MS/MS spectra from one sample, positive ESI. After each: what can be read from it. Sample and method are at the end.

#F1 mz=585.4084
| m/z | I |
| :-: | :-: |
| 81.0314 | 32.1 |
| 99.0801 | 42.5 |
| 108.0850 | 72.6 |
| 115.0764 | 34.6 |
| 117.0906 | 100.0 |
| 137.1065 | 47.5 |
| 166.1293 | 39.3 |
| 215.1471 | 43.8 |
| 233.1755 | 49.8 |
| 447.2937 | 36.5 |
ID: By mass alone: 137.1065 C8H13N2+, 99.0801 C6H11O+. No confident formula. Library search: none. Elutes at 512 s.

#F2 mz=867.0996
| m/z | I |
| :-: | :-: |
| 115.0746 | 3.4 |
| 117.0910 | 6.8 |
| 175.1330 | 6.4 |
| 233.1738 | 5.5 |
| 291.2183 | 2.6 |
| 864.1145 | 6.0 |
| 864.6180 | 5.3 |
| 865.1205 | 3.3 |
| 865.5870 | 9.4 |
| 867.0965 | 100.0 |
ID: By mass alone: 117.0910 C6H13O2+. No confident formula. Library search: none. Elutes at 513 s.

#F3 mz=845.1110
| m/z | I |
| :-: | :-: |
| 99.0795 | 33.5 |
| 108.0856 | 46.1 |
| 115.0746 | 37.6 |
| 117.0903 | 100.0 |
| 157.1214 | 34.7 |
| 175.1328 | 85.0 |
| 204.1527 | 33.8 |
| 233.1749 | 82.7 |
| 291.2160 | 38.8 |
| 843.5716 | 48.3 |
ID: No confident formula. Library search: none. Elutes at 513 s.

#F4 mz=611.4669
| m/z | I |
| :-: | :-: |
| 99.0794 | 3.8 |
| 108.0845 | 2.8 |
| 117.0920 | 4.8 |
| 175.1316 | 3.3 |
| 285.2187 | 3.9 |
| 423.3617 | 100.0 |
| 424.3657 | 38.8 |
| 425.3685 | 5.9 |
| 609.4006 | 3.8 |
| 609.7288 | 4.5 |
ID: Likely formula C39H62O5 ([M+H]+, ion C39H63O5+). Likely class: Prenol lipids. This scan alone may not settle the call. (p = 0.81). Elutes at 514 s.
Peak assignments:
- m/z 423.3617 C30H47O+ loss of C9H16O4

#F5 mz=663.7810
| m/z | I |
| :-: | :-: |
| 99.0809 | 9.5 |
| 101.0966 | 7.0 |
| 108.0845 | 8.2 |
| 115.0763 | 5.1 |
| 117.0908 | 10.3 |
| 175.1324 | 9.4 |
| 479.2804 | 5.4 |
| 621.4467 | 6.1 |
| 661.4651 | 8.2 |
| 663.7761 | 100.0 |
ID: By mass alone: 117.0908 C6H13O2+, 101.0966 C6H13O+, 99.0809 C6H11O+. No confident formula. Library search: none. Elutes at 514 s.

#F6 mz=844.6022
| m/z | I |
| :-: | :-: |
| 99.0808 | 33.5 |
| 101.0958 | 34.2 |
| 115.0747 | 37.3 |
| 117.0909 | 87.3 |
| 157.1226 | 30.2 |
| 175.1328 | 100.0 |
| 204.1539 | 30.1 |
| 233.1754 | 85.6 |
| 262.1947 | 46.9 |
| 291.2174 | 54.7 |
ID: By mass alone: 157.1226 C9H17O2+, 117.0909 C6H13O2+, 101.0958 C6H13O+, 99.0808 C6H11O+. No confident formula. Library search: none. Elutes at 515 s.

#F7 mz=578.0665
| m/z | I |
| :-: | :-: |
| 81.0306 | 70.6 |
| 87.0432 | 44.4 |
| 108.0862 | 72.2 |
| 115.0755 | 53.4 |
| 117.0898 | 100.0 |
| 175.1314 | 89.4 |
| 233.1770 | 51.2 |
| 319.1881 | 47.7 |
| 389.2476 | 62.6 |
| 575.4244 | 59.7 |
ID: By mass alone: 115.0755 C6H11O2+, 87.0432 C4H7O2+. No confident formula. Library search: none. Elutes at 515 s.

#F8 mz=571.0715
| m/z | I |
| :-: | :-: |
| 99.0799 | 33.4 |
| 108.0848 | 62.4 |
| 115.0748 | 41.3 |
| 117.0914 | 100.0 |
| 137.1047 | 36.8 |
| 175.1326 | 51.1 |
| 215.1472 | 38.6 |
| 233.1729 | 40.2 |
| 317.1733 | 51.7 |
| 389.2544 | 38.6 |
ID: By mass alone: 117.0914 C6H13O2+. No confident formula. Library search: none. Elutes at 516 s.

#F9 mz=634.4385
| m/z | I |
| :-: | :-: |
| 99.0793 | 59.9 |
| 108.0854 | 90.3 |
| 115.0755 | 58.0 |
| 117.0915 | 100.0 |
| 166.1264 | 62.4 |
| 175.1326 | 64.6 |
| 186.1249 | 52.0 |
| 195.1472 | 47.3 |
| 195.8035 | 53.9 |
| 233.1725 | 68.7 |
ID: By mass alone: 117.0915 C6H13O2+, 115.0755 C6H11O2+. No confident formula. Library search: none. Elutes at 516 s.

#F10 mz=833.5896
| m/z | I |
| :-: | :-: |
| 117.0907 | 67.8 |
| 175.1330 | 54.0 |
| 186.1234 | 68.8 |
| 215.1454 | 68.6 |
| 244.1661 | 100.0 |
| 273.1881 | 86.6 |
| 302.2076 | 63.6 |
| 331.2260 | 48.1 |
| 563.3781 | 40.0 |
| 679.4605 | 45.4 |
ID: By mass alone: 117.0907 C6H13O2+. No confident formula. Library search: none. Elutes at 517 s.

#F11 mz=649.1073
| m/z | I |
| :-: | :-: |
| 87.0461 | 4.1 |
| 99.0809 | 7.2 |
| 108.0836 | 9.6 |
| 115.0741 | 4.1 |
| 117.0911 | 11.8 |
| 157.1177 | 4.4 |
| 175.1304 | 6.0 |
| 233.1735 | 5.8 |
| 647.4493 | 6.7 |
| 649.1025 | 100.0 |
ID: By mass alone: 117.0911 C6H13O2+, 99.0809 C6H11O+. No confident formula. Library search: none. Elutes at 517 s.

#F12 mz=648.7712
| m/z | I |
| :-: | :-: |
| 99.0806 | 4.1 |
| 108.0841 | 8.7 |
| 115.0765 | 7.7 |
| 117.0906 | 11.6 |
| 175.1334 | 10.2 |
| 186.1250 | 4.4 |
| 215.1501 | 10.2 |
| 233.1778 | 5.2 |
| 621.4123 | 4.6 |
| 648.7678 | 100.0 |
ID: By mass alone: 117.0906 C6H13O2+, 99.0806 C6H11O+. No confident formula. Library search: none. Elutes at 518 s.

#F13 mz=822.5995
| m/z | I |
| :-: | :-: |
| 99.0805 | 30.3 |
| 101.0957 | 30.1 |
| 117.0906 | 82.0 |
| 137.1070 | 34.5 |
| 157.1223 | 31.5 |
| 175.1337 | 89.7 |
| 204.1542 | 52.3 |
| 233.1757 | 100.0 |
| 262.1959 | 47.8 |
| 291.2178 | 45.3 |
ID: Best ion formula, uncertain: C47H85NO8P+. This scan alone may not settle the call. Elutes at 518 s.

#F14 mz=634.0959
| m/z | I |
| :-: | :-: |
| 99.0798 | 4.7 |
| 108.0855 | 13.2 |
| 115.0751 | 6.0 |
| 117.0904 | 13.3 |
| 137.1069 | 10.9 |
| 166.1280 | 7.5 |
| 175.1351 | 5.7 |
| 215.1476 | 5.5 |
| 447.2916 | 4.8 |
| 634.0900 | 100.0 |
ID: By mass alone: 137.1069 C8H13N2+, 115.0751 C6H11O2+. No confident formula. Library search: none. Elutes at 518 s.

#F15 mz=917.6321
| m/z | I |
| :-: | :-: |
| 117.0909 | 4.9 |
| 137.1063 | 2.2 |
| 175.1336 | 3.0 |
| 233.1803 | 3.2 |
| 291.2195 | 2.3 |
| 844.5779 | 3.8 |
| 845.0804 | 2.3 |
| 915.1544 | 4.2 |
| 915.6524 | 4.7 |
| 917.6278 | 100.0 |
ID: By mass alone: 137.1063 C8H13N2+, 117.0909 C6H13O2+. No confident formula. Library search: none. Elutes at 519 s.

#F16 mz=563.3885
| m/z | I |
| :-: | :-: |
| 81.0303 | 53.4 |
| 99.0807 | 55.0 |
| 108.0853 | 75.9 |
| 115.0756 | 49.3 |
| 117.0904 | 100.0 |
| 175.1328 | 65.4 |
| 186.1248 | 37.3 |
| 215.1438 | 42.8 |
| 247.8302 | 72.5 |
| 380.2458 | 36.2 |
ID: By mass alone: 115.0756 C6H11O2+, 99.0807 C6H11O+. No confident formula. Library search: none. Elutes at 519 s.

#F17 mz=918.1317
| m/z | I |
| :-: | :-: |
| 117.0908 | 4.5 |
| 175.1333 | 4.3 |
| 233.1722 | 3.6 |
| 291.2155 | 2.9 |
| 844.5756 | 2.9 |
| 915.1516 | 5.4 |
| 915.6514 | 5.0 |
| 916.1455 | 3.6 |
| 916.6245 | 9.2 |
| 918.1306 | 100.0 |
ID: By mass alone: 117.0908 C6H13O2+. No confident formula. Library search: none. Elutes at 520 s.

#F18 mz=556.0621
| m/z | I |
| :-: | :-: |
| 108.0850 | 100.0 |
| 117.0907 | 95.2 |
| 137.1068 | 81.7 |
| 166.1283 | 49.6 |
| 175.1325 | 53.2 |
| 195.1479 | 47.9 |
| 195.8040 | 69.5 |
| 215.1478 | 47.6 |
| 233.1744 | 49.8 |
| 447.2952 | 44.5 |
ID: By mass alone: 137.1068 C8H13N2+, 117.0907 C6H13O2+. No confident formula. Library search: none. Elutes at 520 s.

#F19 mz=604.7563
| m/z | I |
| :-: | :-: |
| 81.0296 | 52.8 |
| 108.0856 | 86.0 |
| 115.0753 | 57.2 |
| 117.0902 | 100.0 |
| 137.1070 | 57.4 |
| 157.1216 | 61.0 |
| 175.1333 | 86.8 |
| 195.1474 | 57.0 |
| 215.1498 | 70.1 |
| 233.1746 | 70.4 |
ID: By mass alone: 137.1070 C8H13N2+, 115.0753 C6H11O2+. No confident formula. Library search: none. Elutes at 521 s.

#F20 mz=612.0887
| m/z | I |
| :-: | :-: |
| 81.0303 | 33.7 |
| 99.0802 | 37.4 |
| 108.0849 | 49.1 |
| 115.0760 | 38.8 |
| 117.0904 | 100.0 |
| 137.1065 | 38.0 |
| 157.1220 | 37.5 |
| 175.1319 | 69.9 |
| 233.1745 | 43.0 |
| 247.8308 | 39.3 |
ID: By mass alone: 157.1220 C9H17O2+, 137.1065 C8H13N2+, 99.0802 C6H11O+. No confident formula. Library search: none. Elutes at 521 s.

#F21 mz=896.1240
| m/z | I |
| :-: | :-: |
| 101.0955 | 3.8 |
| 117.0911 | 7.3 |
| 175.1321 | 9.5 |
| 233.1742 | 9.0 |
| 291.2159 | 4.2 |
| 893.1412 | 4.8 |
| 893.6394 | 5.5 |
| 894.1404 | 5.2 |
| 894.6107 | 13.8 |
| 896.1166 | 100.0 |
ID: By mass alone: 117.0911 C6H13O2+. No confident formula. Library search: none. Elutes at 522 s.

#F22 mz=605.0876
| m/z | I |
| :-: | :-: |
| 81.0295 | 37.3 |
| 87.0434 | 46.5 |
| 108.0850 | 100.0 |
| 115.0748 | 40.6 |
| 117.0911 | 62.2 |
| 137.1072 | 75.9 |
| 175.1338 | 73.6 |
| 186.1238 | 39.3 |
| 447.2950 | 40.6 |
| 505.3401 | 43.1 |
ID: By mass alone: 137.1072 C8H13N2+, 117.0911 C6H13O2+, 87.0434 C4H7O2+. No confident formula. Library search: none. Elutes at 522 s.

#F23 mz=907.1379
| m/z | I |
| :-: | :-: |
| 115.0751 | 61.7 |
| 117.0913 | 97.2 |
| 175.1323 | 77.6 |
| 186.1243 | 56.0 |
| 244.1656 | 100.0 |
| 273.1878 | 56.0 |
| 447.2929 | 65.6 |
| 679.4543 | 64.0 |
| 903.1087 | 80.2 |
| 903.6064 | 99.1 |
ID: By mass alone: 117.0913 C6H13O2+, 115.0751 C6H11O2+. No confident formula. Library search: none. Elutes at 522 s.

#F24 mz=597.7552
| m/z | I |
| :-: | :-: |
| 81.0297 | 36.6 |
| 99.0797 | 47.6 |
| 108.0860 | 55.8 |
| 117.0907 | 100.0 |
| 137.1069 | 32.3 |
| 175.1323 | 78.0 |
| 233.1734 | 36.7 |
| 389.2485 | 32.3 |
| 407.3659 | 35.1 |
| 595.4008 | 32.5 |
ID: By mass alone: 137.1069 C8H13N2+, 117.0907 C6H13O2+. No confident formula. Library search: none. Elutes at 523 s.

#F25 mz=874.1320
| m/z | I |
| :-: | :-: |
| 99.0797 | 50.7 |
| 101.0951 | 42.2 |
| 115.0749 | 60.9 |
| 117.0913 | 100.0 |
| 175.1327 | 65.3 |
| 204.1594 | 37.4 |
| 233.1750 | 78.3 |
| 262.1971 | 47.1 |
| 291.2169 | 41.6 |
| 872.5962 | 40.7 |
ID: By mass alone: 117.0913 C6H13O2+. No confident formula. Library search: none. Elutes at 523 s.

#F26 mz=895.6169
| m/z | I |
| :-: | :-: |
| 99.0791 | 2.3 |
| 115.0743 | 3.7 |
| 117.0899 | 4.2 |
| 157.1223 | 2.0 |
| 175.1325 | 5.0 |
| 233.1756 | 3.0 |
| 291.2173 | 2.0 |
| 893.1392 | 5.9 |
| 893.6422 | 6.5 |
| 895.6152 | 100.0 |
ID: By mass alone: 157.1223 C9H17O2+. No confident formula. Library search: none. Elutes at 523 s.

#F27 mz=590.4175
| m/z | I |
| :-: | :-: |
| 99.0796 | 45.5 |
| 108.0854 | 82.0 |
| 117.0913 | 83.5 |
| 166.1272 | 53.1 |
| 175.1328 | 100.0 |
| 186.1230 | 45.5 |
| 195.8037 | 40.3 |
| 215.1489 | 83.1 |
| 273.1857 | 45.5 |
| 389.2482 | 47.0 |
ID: By mass alone: 117.0913 C6H13O2+. No confident formula. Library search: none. Elutes at 524 s.

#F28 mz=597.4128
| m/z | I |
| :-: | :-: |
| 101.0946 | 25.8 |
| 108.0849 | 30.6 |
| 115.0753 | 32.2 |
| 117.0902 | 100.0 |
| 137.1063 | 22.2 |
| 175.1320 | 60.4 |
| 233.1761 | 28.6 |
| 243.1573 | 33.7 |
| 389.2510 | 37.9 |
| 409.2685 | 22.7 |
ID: By mass alone: 115.0753 C6H11O2+. No confident formula. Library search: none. Elutes at 525 s.

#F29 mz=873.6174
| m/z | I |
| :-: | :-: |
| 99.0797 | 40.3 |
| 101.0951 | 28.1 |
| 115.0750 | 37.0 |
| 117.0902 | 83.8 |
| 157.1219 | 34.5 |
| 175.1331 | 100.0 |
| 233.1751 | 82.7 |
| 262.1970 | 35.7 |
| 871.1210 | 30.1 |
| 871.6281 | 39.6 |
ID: By mass alone: 157.1219 C9H17O2+, 115.0750 C6H11O2+. No confident formula. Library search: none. Elutes at 525 s.

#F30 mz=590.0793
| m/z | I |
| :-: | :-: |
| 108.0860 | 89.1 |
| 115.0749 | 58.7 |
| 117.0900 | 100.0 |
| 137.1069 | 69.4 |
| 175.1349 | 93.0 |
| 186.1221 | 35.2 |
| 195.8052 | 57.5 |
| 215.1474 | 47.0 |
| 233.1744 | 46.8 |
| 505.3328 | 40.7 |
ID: By mass alone: 137.1069 C8H13N2+. No confident formula. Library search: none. Elutes at 526 s.

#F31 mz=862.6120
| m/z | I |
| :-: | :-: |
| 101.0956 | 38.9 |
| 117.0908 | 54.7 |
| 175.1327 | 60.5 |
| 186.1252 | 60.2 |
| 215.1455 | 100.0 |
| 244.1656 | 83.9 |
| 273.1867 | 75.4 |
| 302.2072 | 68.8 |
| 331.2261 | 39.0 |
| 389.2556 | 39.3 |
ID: By mass alone: 117.0908 C6H13O2+. No confident formula. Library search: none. Elutes at 527 s.

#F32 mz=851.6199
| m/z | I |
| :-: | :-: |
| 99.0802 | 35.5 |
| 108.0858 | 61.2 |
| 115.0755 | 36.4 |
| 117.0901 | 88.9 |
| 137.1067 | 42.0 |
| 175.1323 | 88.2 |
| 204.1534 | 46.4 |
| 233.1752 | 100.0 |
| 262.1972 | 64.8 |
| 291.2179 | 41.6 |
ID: By mass alone: 137.1067 C8H13N2+, 115.0755 C6H11O2+, 99.0802 C6H11O+. No confident formula. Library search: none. Elutes at 527 s.

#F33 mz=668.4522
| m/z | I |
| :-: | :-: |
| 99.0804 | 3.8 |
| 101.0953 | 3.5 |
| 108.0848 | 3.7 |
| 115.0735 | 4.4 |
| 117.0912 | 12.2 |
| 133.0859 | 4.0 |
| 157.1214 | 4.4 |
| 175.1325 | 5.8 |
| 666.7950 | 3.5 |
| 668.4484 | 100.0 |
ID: By mass alone: 133.0859 C6H13O3+, 117.0912 C6H13O2+, 99.0804 C6H11O+. Commonly read as 133.0859 (polyethylene glycol unit), though other structures fit. No confident formula. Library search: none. Elutes at 527 s.

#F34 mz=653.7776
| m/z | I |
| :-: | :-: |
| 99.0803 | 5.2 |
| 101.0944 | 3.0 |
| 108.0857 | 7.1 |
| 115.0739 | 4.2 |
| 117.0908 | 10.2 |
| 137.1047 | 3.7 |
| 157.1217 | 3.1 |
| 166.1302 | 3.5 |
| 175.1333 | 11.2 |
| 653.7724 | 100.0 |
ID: By mass alone: 117.0908 C6H13O2+, 99.0803 C6H11O+. No confident formula. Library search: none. Elutes at 528 s.
